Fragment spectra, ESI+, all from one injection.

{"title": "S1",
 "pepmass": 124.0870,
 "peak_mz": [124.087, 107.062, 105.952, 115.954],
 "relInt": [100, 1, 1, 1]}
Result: Ion formula probably C6H10N3+. A better scan would help confirm this. Observed at 596 s.

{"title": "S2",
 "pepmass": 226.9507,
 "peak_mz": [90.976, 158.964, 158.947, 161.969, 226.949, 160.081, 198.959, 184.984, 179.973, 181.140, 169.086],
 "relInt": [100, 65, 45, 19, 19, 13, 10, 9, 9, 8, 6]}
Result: Reads as salt cluster ion (C3HO4F3Na3+). A better scan would help confirm this. Observed at 597 s.

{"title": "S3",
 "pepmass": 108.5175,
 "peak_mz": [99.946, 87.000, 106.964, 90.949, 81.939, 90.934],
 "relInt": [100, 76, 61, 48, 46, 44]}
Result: Likely inorganic or metal-containing ion. Observed at 599 s.

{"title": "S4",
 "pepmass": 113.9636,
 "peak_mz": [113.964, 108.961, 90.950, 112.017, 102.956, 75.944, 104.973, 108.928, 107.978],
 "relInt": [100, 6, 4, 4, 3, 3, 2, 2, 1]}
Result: Reads as iron adduct ion (FeC2H4NO+). A better scan would help confirm this. Observed at 599 s.

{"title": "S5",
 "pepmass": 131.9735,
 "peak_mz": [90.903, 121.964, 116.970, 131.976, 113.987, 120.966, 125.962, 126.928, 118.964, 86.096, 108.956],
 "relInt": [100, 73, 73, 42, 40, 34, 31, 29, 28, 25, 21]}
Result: Likely inorganic or metal-containing ion. A better scan would help confirm this. Observed at 599 s.

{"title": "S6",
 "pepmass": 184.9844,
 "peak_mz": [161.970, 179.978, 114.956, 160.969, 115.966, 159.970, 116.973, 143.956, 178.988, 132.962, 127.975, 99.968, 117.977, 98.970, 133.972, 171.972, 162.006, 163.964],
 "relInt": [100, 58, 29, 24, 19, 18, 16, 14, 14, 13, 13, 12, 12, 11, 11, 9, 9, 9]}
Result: Likely inorganic or metal-containing ion. A better scan would help confirm this. Observed at 600 s.

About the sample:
Organism: Staphylococcus hominis
Instrument: maXis
Sample metadata: material: bacterial culture supernatant extract; setting: healthy human skin isolate; medium: Tryptic Soy Broth; extract: methanol
Study: Staphylococcus healthy skin isolates
Accession: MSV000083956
